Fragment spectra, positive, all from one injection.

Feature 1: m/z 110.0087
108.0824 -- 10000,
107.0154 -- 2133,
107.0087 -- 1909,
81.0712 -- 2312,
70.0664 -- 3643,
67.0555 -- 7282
No confident formula. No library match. Retention time: 3.6 min.

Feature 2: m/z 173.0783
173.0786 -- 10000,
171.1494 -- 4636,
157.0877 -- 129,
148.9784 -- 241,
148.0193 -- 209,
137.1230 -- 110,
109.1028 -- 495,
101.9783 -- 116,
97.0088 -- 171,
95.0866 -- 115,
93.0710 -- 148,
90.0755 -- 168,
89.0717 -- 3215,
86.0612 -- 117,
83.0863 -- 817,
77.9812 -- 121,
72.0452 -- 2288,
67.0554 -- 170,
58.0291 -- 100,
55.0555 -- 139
Best ion formula, uncertain: C6H14NaO4+. The call may need more than this one scan. Some main peaks are unassigned, so the spectrum may be mixed. Retention time: 3.6 min.

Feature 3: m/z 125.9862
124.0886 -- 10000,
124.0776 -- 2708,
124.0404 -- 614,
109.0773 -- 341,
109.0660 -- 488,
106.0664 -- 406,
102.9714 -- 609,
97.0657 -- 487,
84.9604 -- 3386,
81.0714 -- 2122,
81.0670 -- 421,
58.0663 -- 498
No confident formula. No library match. Retention time: 3.6 min.

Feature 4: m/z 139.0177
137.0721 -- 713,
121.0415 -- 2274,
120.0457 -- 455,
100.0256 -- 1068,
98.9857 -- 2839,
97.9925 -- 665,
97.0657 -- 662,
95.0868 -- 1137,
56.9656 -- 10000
Likely calcium adduct ion: CaC4H7N2O+. A better scan would help confirm this. Retention time: 3.6 min.

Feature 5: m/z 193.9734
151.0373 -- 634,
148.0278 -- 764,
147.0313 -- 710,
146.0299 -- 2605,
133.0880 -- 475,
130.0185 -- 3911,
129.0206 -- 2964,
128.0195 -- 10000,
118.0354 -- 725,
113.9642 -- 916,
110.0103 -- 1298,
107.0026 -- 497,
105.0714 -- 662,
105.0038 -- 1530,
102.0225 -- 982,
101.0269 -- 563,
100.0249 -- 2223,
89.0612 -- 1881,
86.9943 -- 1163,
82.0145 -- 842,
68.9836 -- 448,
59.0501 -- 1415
No confident formula. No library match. Retention time: 3.6 min.

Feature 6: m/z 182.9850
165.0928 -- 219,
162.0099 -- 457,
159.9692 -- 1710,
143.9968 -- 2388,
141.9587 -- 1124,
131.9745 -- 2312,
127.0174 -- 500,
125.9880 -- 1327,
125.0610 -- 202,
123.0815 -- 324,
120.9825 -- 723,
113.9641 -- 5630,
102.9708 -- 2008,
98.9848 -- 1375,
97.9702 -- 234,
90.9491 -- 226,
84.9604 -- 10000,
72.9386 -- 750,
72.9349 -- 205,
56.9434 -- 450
Likely inorganic or metal-containing ion. A better scan would help confirm this. Retention time: 3.7 min.

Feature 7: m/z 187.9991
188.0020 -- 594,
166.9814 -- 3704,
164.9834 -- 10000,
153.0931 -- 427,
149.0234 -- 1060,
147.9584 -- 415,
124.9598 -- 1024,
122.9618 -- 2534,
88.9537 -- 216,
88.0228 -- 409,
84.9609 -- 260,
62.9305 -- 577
Likely inorganic or metal-containing ion. Retention time: 3.7 min.

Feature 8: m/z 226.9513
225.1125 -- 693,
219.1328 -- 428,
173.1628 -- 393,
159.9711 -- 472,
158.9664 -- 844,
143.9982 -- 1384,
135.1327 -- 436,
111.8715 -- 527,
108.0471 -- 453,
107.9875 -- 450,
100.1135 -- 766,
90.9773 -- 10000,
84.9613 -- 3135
Likely inorganic or metal-containing ion. Retention time: 3.7 min.

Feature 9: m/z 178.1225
178.1227 -- 10000 precursor,
160.1142 -- 454 C11H14N+ (H2O lost),
149.0251 -- 546,
121.0858 -- 759,
120.0811 -- 8755 C8H10N+ (C3H6O lost),
119.0742 -- 274,
116.0035 -- 733,
105.0714 -- 233,
103.0556 -- 195,
97.9918 -- 1439,
73.0299 -- 506,
59.0505 -- 583 C3H7O+ (C8H9N lost),
56.9657 -- 3611
Likely 5-methyl-2-phenylmorpholine, CC1COC(c2ccccc2)CN1 (C11H15NO, [M+H]+). Retention time: 3.7 min.
Chance of each structure for C11H15NO [M+H]+: 5-methyl-2-phenylmorpholine, CC1COC(c2ccccc2)CN1, p=72%; other, p=28%

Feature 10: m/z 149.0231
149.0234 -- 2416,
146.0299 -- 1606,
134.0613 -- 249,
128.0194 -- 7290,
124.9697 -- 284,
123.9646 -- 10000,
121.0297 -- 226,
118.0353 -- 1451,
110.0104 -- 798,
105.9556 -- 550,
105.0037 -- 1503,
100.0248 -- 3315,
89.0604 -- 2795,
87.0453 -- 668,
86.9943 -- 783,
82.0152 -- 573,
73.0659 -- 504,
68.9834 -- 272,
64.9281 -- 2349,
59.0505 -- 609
By mass alone: 87.0453 C4H7O2+. No confident formula. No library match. Retention time: 3.7 min.

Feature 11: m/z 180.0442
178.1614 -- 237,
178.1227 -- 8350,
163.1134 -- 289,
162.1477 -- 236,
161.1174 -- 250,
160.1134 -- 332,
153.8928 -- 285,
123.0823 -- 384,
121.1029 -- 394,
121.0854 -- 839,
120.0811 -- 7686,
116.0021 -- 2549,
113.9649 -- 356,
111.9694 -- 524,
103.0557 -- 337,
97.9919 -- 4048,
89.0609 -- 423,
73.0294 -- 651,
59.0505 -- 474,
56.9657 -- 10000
Likely calcium adduct ion: CaC6H10N3O+. A better scan would help confirm this. Retention time: 3.7 min.

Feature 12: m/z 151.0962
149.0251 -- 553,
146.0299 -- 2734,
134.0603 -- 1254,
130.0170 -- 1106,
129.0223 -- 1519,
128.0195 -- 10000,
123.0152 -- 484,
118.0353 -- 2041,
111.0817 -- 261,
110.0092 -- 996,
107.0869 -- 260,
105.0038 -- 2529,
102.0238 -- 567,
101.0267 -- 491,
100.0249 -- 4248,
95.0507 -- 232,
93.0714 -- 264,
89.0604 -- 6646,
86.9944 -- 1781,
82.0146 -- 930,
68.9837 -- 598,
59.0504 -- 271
Ion formula C6H15O4+; adduct and structure open. Some main peaks are unassigned, so the spectrum may be mixed. Retention time: 3.7 min.

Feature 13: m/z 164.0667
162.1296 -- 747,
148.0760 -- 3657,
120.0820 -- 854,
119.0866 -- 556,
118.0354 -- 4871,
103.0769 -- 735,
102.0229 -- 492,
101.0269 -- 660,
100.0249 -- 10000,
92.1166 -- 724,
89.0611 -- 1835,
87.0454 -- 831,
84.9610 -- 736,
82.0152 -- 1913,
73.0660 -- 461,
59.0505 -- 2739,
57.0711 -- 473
Likely magnesium adduct ion: MgC6H10N3O+. A better scan would help confirm this. Retention time: 3.7 min.

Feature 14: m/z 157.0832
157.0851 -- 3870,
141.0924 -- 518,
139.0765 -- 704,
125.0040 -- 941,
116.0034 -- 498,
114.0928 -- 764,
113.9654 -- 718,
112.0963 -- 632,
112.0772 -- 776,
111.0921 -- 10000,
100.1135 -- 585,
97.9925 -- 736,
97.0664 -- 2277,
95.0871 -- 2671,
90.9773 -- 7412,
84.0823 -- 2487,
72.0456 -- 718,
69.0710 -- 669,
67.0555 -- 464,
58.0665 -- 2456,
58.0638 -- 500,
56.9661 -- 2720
By mass alone: 111.0921 C6H11N2+. No confident formula. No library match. Retention time: 3.7 min.

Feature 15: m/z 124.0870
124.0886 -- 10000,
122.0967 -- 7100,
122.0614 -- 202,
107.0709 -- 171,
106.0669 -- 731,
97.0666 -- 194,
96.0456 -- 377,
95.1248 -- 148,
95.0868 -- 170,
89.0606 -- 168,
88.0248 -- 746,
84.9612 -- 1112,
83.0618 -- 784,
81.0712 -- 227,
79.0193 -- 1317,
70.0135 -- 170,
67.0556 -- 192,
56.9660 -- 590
Best ion formula, uncertain: C6H10N3+. Retention time: 3.8 min.

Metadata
Organism listed for the study: Law enforcement seizures, Powder
Sample: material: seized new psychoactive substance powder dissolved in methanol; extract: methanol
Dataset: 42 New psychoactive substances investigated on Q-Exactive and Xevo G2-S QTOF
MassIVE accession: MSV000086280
